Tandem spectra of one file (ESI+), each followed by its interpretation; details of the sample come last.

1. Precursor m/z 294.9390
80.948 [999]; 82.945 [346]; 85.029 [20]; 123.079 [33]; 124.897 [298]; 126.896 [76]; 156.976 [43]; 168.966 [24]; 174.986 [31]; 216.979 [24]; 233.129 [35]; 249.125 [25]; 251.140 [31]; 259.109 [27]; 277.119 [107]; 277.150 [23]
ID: Reads as inorganic or metal-containing ion. This scan alone may not settle the call. It comes off at 0.6 min.

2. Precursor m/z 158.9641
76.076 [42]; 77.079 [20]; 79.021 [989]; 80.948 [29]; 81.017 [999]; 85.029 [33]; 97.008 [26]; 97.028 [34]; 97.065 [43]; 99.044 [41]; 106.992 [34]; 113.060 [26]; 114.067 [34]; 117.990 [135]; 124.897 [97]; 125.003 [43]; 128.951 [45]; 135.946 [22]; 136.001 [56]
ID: Reads as inorganic or metal-containing ion. This scan alone may not settle the call. It comes off at 0.6 min.

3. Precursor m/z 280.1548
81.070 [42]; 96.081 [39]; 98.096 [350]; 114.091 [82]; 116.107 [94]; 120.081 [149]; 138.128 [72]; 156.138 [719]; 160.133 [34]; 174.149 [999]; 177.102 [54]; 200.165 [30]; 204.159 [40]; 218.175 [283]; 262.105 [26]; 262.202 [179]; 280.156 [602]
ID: Tentative composition C15H22NO4+. It comes off at 0.7 min.

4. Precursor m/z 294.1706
83.086 [13]; 84.081 [19]; 120.081 [23]; 128.143 [623] "C8H18N+"; 129.147 [580]; 174.149 [20]; 234.088 [20]; 234.148 [15]; 276.125 [35]; 276.160 [27] "C16H22NO3+"; 277.120 [13]; 294.171 [999] "C16H24NO4+ (precursor)"
ID: Composition C16H24NO4+; not identified further. This scan alone may not settle the call. It comes off at 0.7 min.

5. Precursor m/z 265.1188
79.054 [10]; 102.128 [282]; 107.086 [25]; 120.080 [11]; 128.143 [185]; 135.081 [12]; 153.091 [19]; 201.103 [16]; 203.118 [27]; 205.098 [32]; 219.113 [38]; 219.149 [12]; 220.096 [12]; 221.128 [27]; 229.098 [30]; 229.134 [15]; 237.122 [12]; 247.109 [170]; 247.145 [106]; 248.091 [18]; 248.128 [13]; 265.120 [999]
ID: Neutral losses: H2O to 247.109, 2 H2O to 229.098, CH2O2 to 219.113, C2H4O2 to 205.098. By mass alone: 153.091 C9H13O2+, 107.086 C8H11+. Formula: undetermined. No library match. It comes off at 0.7 min.

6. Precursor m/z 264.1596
100.076 [8] "C5H10NO+"; 112.076 [10] "C6H10NO+"; 113.084 [29]; 144.066 [23] "C6H10NO3+"; 160.113 [10] "C11H14N+"; 160.133 [24] "C8H18NO2+"; 176.107 [10] "C11H14NO+"; 190.087 [9] "C11H12NO2+"; 190.123 [12] "C12H16NO+"; 200.107 [12] "C13H14NO+"; 202.123 [13] "C13H16NO+"; 204.102 [13] "C12H14NO2+"; 204.139 [8] "C13H18NO+"; 218.118 [30] "C13H16NO2+"; 218.153 [10]; 220.132 [20]; 228.103 [9]; 232.097 [9]; 246.113 [105]; 246.149 [29] "C15H20NO2+"; 247.110 [14]; 264.160 [999] "C15H22NO3+ (precursor)"
ID: Composition C15H22NO3+; not identified further. It comes off at 0.7 min.

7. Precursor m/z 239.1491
75.044 [34]; 84.081 [55]; 89.060 [999] "C4H9O2+ (piece *CCOCCO)"; 105.034 [27]; 115.039 [157] "C5H7O3+"; 119.086 [49] "C9H11+"; 128.143 [97]; 130.159 [66]; 131.086 [31]; 133.086 [421] "C6H13O3+ (piece *CCOCCOCCO)"; 151.097 [34]; 153.037 [29]; 163.075 [28]; 177.114 [35]; 193.098 [50]; 194.081 [24]; 221.093 [85]; 221.129 [47]; 222.077 [24]
ID: Likely pentaethylene glycol, OCCOCCOCCOCCOCCO (C10H22O6, [M+H]+). Likely class: Organooxygen compounds. It comes off at 0.7 min.
Structure candidates for C10H22O6 [M+H]+, most likely first: 0.83 pentaethylene glycol, OCCOCCOCCOCCOCCO | 0.17 none of these

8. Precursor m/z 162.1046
79.054 [11]; 81.070 [130] "C6H9+"; 84.960 [6]; 97.008 [6]; 98.096 [6] "C6H12N+"; 100.112 [73] "C6H14N+"; 102.055 [7]; 111.023 [6]; 118.123 [32]; 120.879 [9]; 126.128 [73] "C8H16N+"; 130.008 [6]; 144.119 [15]; 162.104 [999] "C8H17ClN+ (precursor)"
ID: Likely formula C8H16ClN ([M+H]+, ion C8H17ClN+). This scan alone may not settle the call. It comes off at 0.7 min.

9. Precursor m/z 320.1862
96.081 [20] "C6H10N+"; 114.091 [98] "C6H12NO+"; 176.144 [24] "C12H18N+"; 206.050 [25]; 216.139 [21] "C14H18NO+"; 221.079 [18]; 230.154 [38] "C15H20NO+"; 234.149 [22] "C14H20NO2+"; 239.056 [16]; 239.092 [25]; 252.160 [30] "C14H22NO3+"; 257.065 [18]; 258.150 [23] "C16H20NO2+"; 267.086 [37]; 270.170 [38] "C14H24NO4+"; 285.061 [16]; 285.097 [39]; 288.181 [50]; 302.110 [18]; 302.149 [23]; 303.101 [20]; 320.186 [999] "C18H26NO4+ (precursor)"
ID: Likely formula C18H25NO4 ([M+H]+, ion C18H26NO4+). It comes off at 0.7 min.

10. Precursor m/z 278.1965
81.070 [20]; 96.081 [22]; 98.097 [188] "C6H12N+"; 103.039 [125] "C4H7O3+"; 114.091 [63] "C6H12NO+"; 116.107 [70] "C6H14NO+"; 138.128 [30]; 154.122 [26]; 156.139 [319] "C9H18NO+"; 172.133 [82] "C9H18NO2+"; 174.149 [999] "C9H20NO2+"; 192.160 [31]; 200.145 [85]; 218.139 [33]; 232.134 [26]; 236.150 [141] "C10H22NO5+"; 243.087 [26]; 260.093 [21]; 260.130 [41]; 260.162 [34]; 278.200 [174]
ID: Likely formula C13H27NO5 ([M+H]+, ion C13H28NO5+). It comes off at 0.7 min.

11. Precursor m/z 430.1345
241.087 [180]; 257.082 [196] "C15H13O4+"; 275.090 [170]; 285.077 [218] "C16H13O5+"; 285.112 [258] "C17H17O4+"; 287.092 [175] "C16H15O5+"; 303.087 [293] "C16H15O6+"; 313.072 [179] "C17H13O6+"; 313.107 [244]; 321.098 [229] "C16H17O7+"; 331.082 [447] "C17H15O7+"; 331.119 [377]; 349.092 [767] "C17H17O8+"; 349.130 [348]; 359.075 [300]; 359.112 [266]; 367.102 [378] "C17H19O9+"; 377.087 [604] "C18H17O9+"; 377.124 [443]; 395.096 [999]; 395.137 [287]; 413.107 [490]
ID: Likely formula C18H20O11 ([M+NH4]+, ion C18H24NO11+). It comes off at 0.7 min.

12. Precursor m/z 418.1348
111.044 [382] "C6H7O2+"; 129.055 [340] "C6H9O3+"; 201.112 [501] "C10H17O4+"; 247.097 [204] "C14H15O4+"; 273.076 [325] "C15H13O5+"; 273.112 [204] "C16H17O4+"; 275.092 [272] "C15H15O5+"; 291.087 [383] "C15H15O6+"; 301.071 [341] "C16H13O6+"; 301.108 [230]; 319.081 [592] "C16H15O7+"; 319.118 [469]; 337.092 [868] "C16H17O8+"; 337.128 [231]; 347.077 [344] "C17H15O8+"; 347.111 [300]; 355.102 [480] "C16H19O9+"; 365.086 [767] "C17H17O9+"; 365.124 [512]; 383.096 [999]; 383.135 [254]; 401.107 [329] "C17H21O11+"
ID: Likely formula C17H20O11 ([M+NH4]+, ion C17H24NO11+). It comes off at 0.7 min.

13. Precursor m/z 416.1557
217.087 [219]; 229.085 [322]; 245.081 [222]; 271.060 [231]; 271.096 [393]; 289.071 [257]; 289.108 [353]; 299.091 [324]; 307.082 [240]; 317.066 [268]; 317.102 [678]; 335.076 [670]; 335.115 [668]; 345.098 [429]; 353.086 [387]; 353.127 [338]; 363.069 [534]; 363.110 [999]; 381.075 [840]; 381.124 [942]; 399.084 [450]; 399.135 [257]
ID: Composition C18H26NO10+; not identified further. This scan alone may not settle the call. It comes off at 0.8 min.

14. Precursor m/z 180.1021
101.060 [6] "C5H9O2+"; 106.065 [8] "C7H8N+"; 120.081 [19] "C8H10N+"; 120.878 [14]; 121.065 [11] "C8H9O+"; 121.089 [82] "C8H11N+•"; 127.039 [7]; 134.060 [7] "C8H8NO+"; 134.097 [17] "C9H12N+"; 136.076 [8] "C8H10NO+"; 137.082 [7]; 138.091 [9] "C8H12NO+"; 139.000 [10]; 145.101 [8]; 152.070 [13] "C8H10NO2+"; 152.107 [6] "C9H14NO+"; 157.011 [91]; 162.055 [12]; 162.091 [39] "C10H12NO+"; 162.128 [8]; 163.112 [12]; 180.102 [999] "C10H14NO2+ (precursor)"
ID: Likely formula C10H13NO2 ([M+H]+, ion C10H14NO2+). It comes off at 0.8 min.

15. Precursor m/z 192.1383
91.055 [20]; 98.097 [22]; 100.076 [63] "C5H10NO+ (piece *C(=O)N(CC)CC)"; 109.065 [23]; 114.091 [242] "C6H12NO+"; 119.049 [999] "C8H7O+ (piece *C(=O)c1cccc(C)c1)"; 128.071 [33]; 132.066 [31]; 133.007 [21]; 174.150 [42]; 192.138 [995] "C12H18NO+ (precursor)"
ID: Likely DEET, CCN(CC)C(=O)c1cccc(C)c1 (C12H17NO, [M+H]+). Likely class: Benzene and substituted derivatives. It comes off at 0.8 min.
Structure candidates for C12H17NO [M+H]+, most likely first: 0.77 DEET, CCN(CC)C(=O)c1cccc(C)c1 | 0.05 N,N-diethyl-4-methylbenzamide, CCN(CC)C(=O)c1ccc(C)cc1 | 0.18 none of these

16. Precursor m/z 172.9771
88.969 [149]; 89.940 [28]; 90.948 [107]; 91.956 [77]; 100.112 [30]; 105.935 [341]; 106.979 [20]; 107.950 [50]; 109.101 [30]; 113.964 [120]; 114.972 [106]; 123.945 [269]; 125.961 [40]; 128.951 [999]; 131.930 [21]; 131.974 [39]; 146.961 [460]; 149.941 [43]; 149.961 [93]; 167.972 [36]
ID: Reads as inorganic or metal-containing ion. It comes off at 0.9 min.

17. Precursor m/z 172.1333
81.070 [20] "C6H9+"; 82.065 [15] "C5H8N+"; 83.086 [22] "C6H11+"; 84.045 [28] "C4H6NO+"; 84.081 [16] "C5H10N+"; 90.091 [91] "C4H12NO+"; 94.065 [22] "C6H8N+"; 96.081 [60] "C6H10N+"; 97.089 [31]; 98.060 [20] "C5H8NO+"; 109.101 [39] "C8H13+"; 112.076 [55] "C6H10NO+"; 112.112 [24] "C7H14N+"; 113.084 [47]; 114.091 [211] "C6H12NO+"; 126.055 [32]; 126.091 [21] "C7H12NO+"; 130.086 [24] "C6H12NO2+"; 136.112 [33] "C9H14N+"; 154.086 [34]; 154.123 [146] "C9H16NO+"; 172.133 [999] "C9H18NO2+ (precursor)"
ID: Composition C9H18NO2+; not identified further. This scan alone may not settle the call. It comes off at 0.9 min.

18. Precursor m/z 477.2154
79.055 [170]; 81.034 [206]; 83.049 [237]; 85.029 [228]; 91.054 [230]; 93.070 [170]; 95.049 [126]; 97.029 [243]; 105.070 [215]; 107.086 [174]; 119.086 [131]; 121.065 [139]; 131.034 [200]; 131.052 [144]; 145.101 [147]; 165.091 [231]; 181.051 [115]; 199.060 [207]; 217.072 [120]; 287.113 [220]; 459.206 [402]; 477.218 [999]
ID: Neutral losses: H2O to 459.206. By mass alone: 165.091 C10H13O2+, 145.101 C11H13+, 131.034 C5H7O4+, 121.065 C8H9O+, 119.086 C9H11+, 107.086 C8H11+, 105.070 C8H9+, 97.029 C5H5O2+, 95.049 C6H7O+, 93.070 C7H9+, 91.054 C7H7+, 85.029 C4H5O2+, 83.049 C5H7O+, 81.034 C5H5O+, 79.055 C6H7+. Often a marker: 91.054 (benzyl or tropylium); isomers are possible. Tentative formulas, best first: C22H37O9S+ 0.37. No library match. It comes off at 1.0 min.

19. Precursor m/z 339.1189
124.076 [46] "C7H10NO+"; 138.055 [59] "C7H8NO2+"; 139.075 [45] "C8H11O2+"; 232.098 [64] "C13H14NO3+"; 249.124 [46] "C13H17N2O3+"; 275.102 [122] "C14H15N2O4+"; 275.137 [53]; 276.088 [57]; 277.119 [90] "C14H17N2O4+"; 279.098 [41] "C13H15N2O5+"; 293.114 [156] "C14H17N2O5+"; 294.055 [48]; 295.131 [51]; 303.097 [120] "C15H15N2O5+"; 303.133 [86]; 304.084 [63]; 321.072 [75]; 321.109 [505] "C15H17N2O6+"; 321.146 [122]; 322.098 [128]; 322.139 [69]; 339.120 [999] "C15H19N2O7+ (precursor)"
ID: Likely formula C15H18N2O7 ([M+H]+, ion C15H19N2O7+). It comes off at 1.0 min.

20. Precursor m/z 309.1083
99.044 [21] "C5H7O2+"; 110.060 [22] "C6H8NO+"; 139.073 [25]; 151.074 [26]; 174.091 [21] "C11H12NO+"; 202.086 [29] "C12H12NO2+"; 219.112 [29] "C12H15N2O2+"; 245.094 [41]; 247.108 [57] "C13H15N2O3+"; 248.093 [24] "C13H14NO4+"; 249.088 [23] "C12H13N2O4+"; 249.125 [21]; 250.093 [50]; 263.103 [76] "C13H15N2O4+"; 263.140 [21]; 265.119 [89] "C13H17N2O4+"; 273.088 [41] "C14H13N2O4+"; 291.098 [261] "C14H15N2O5+"; 291.134 [90]; 292.083 [33]; 292.125 [31]; 309.109 [999] "C14H17N2O6+ (precursor)"
ID: Likely formula C14H16N2O6 ([M+H]+, ion C14H17N2O6+). It comes off at 1.0 min.
Structure candidates for C14H16N2O6 [M+H]+, most likely first: 0.10 Indicaxanthin, O=C([O-])C1=CC(=CC=[N+]2CCCC2C(=O)O)CC(C(=O)O)N1 | 0.90 none of these

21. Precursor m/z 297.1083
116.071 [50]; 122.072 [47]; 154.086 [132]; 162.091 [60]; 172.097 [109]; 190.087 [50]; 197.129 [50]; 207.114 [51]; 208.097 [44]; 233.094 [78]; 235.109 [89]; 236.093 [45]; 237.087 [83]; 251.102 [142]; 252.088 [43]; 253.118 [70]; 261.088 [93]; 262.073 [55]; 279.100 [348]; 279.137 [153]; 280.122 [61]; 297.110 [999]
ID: Composition C13H17N2O6+; not identified further. It comes off at 1.0 min.

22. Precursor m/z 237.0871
146.060 [999] "C9H8NO+"; 157.142 [28]; 175.152 [72]; 191.082 [29]; 193.097 [28]; 219.077 [55] "C11H11N2O3+"; 219.113 [46]; 219.179 [20]; 237.086 [216] "C11H13N2O4+ (precursor)"
ID: Composition C11H13N2O4+; not identified further. This scan alone may not settle the call. It comes off at 1.0 min.
Structure candidates for C11H12N2O4 [M+H]+, most likely first: 0.31 3-(3-hydroxy-2-oxo-2,3-dihydro-1H-indol-3-yl)-alanine, NC(CC1(O)C(=O)Nc2ccccc21)C(=O)O | 0.05 O=C(O)C(Cc1c[nH]c2ccc(O)cc12)NO | 0.04 Formylkynurenine, NC(CC(=O)c1ccccc1NC=O)C(=O)O | 0.60 none of these

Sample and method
Source given for the study: environmental samples
Acquired on: Q Exactive
Study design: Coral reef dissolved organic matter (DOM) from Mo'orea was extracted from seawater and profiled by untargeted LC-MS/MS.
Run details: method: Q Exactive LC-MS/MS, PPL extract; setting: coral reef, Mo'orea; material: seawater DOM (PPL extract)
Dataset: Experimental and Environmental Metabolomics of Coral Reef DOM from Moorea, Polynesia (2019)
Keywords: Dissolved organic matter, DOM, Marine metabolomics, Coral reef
